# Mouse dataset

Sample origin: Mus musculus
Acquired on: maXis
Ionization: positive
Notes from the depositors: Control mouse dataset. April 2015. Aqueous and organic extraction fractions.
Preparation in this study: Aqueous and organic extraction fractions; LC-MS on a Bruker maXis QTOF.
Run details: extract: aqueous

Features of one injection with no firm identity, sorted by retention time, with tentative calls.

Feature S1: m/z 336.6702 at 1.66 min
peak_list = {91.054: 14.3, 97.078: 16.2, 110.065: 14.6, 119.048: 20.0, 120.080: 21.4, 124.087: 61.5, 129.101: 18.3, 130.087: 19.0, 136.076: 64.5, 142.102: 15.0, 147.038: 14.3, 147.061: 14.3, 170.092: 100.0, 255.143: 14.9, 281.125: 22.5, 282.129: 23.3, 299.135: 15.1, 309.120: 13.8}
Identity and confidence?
Fragments with one fitting formula: 130.087 C6H12NO2+.

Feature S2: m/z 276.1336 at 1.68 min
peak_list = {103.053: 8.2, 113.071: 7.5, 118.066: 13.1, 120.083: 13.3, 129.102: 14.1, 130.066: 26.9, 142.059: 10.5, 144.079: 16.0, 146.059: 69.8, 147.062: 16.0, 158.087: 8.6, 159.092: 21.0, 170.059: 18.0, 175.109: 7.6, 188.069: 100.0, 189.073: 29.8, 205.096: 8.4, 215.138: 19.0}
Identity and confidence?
Tentatively Alanyl-tryptophan, CC(N)C(=O)NC(Cc1c[nH]c2ccccc12)C(=O)O or a related isomer (C14H17N3O3, [M+H]+). Class: Carboxylic acids and derivatives. Confidence 0.67.
Peak assignments: 103.053 C8H7+; 113.071 C5H9N2O+; 118.066 C8H8N+; 130.066 C9H8N+; 144.079 C10H10N+; 146.059 C9H8NO+; 159.092 C10H11N2+; 170.059 C11H8NO+; 188.069 C11H10NO2+ (C3H8N2O lost); 205.096 C11H13N2O2+ (C3H5NO lost)
Structure candidates for C14H17N3O3 [M+H]+, most likely first: Alanyl-tryptophan, CC(N)C(=O)NC(Cc1c[nH]c2ccccc12)C(=O)O, p=67%; not listed, p=33%

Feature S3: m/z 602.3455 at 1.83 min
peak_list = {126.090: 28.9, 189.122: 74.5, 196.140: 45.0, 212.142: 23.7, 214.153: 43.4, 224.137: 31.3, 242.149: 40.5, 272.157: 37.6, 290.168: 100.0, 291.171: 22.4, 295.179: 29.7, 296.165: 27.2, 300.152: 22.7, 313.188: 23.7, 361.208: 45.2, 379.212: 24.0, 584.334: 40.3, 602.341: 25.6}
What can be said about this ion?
Precursor loses H2O to 584.334.

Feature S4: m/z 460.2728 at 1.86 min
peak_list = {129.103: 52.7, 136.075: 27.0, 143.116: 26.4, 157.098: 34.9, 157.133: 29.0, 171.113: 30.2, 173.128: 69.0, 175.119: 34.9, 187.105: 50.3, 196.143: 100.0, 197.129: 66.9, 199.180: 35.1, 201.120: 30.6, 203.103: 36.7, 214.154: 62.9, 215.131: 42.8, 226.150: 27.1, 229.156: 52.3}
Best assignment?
C20H38N5O7+; most likely C20H37N5O7 as [M+H]+. No structure assigned. This scan alone may not settle the call. Confidence 0.91.
Peak assignments: 136.075 C8H10NO+; 157.098 C7H13N2O2+; 157.133 C8H17N2O+; 171.113 C8H15N2O2+; 173.128 C8H17N2O2+; 175.119 C6H15N4O2+; 196.143 C10H18N3O+; 197.129 C10H17N2O2+; 199.180 C11H23N2O+; 203.103 C8H15N2O4+; 214.154 C10H20N3O2+; 226.150 C6H20N5O4+

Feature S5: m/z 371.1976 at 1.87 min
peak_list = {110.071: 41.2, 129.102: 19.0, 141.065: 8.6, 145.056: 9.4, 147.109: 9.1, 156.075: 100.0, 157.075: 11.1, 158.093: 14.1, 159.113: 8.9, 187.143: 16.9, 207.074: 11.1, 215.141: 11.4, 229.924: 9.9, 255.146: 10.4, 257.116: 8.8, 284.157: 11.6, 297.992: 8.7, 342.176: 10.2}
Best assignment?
Unassigned.

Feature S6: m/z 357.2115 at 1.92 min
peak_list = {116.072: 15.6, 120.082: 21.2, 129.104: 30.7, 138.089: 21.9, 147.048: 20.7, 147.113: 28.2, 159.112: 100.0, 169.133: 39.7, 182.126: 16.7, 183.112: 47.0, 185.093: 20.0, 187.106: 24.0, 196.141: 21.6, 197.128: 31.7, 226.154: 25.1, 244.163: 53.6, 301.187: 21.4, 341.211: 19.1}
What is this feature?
Fragments with one fitting formula: 116.072 C5H10NO2+.

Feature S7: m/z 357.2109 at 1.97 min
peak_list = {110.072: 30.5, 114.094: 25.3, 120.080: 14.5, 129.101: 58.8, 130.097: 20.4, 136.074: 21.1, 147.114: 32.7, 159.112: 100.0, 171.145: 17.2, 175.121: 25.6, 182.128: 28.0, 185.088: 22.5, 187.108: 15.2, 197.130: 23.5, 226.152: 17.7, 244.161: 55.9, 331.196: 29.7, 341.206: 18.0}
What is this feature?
No annotation.

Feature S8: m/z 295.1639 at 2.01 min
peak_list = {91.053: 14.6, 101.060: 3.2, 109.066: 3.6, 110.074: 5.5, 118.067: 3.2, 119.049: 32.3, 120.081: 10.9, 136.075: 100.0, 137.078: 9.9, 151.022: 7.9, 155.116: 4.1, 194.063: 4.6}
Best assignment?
Likely H-Tyr-Leu-OH, CC(C)CC(NC(=O)C(N)Cc1ccc(O)cc1)C(=O)O or a close isomer (C15H22N2O4, [M+H]+). Class: Carboxylic acids and derivatives. Confidence 0.90.
Peak assignments: 91.053 C7H7+; 119.049 C8H7O+; 136.075 C8H10NO+; 155.116 C8H15N2O+
Structure candidates for C15H22N2O4 [M+H]+, most likely first: H-Tyr-Leu-OH, CC(C)CC(NC(=O)C(N)Cc1ccc(O)cc1)C(=O)O, p=38%; H-Tyr-Ile-OH, CCC(C)C(NC(=O)C(N)Cc1ccc(O)cc1)C(=O)O, p=9%; not listed, p=53%

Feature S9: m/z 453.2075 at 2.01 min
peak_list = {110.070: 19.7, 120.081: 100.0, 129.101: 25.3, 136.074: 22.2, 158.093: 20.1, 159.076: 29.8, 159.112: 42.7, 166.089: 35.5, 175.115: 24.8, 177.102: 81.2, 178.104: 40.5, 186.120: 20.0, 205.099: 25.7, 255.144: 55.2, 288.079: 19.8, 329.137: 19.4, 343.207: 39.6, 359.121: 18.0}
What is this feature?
Unknown.

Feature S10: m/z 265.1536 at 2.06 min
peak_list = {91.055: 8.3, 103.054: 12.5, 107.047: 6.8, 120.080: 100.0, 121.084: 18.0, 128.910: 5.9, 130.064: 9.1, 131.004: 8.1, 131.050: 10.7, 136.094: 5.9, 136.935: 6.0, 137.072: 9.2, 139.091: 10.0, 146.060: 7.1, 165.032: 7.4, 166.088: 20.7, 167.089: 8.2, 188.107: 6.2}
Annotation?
C14H21N2O3+; most likely C14H20N2O3 as [M+H]+. No structure assigned. Class: Carboxylic acids and derivatives. Confidence 0.80.
Peak assignments: 91.055 C7H7+; 103.054 C8H7+; 107.047 C7H7O+; 130.064 C9H8N+; 131.050 C9H7O+; 146.060 C9H8NO+; 188.107 C12H14NO+ (C2H7NO2 lost)

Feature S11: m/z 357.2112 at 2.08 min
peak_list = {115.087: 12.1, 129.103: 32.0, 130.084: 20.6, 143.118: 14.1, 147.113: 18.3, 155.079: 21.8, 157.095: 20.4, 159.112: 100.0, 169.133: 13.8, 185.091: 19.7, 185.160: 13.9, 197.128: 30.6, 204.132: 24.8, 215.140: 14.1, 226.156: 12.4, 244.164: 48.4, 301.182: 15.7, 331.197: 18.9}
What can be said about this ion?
Fragments with one fitting formula: 115.087 C5H11N2O+.

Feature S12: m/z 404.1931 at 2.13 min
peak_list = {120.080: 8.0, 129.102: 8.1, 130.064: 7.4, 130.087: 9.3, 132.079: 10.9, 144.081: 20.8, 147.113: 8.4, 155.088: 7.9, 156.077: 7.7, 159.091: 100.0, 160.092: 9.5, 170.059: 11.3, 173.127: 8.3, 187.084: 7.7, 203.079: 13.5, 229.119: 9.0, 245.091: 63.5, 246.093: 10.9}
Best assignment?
C19H26N5O5+; most likely C19H25N5O5 as [M+H]+. No structure assigned. Class: Polypeptides. This scan alone may not settle the call. Confidence 0.92.
Peak assignments: 130.064 C9H8N+; 130.087 C6H12NO2+; 144.081 C10H10N+; 147.113 C6H15N2O2+; 156.077 C6H10N3O2+; 159.091 C10H11N2+; 170.059 C11H8NO+; 173.127 C8H17N2O2+; 229.119 C10H17N2O4+; 245.091 C13H13N2O3+
Structure candidates for C19H25N5O5 [M+H]+, most likely first: CC(N)C(=O)NC(C)C(=O)NC(Cc1c[nH]c2ccccc12)C(=O)NCC(=O)O (in silico), p=20%; not listed, p=80%

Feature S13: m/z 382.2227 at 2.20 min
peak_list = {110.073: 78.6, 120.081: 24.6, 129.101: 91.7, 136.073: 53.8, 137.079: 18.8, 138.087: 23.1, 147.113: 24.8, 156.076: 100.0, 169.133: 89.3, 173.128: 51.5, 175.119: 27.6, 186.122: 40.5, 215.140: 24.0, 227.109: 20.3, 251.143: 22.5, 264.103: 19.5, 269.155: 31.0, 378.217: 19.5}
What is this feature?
No confident match or formula.

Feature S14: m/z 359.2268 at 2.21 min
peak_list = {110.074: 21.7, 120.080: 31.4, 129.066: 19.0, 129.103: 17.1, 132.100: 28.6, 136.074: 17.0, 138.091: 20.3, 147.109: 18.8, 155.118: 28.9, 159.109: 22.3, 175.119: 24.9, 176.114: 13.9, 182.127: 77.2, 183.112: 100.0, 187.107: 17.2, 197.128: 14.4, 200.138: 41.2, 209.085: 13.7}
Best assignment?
C16H31N4O5+; most likely C16H30N4O5 as [M+H]+. No structure assigned. This scan alone may not settle the call. Confidence 0.78.
Peak assignments: 129.066 C5H9N2O2+; 138.091 C8H12NO+; 155.118 C8H15N2O+; 175.119 C6H15N4O2+; 182.127 C9H16N3O+; 183.112 C9H15N2O2+; 187.107 C8H15N2O3+; 197.128 C10H17N2O2+; 200.138 C9H18N3O2+
Structure candidates for C16H30N4O5 [M+H]+, most likely first: Gln-Val-Leu, CC(C)CC(NC(=O)C(NC(=O)C(N)CCC(N)=O)C(C)C)C(=O)O, p=27%; Gln-Val-Ile, CCC(C)C(NC(=O)C(NC(=O)C(N)CCC(N)=O)C(C)C)C(=O)O, p=8%; not listed, p=65%

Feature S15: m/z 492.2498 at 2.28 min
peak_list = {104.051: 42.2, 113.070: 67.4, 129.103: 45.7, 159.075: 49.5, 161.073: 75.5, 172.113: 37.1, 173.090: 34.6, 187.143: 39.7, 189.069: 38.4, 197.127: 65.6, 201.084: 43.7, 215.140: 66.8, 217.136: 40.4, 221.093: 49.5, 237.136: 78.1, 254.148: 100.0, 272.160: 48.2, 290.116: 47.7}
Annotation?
Fragments with one fitting formula: 172.113 C12H14N+.
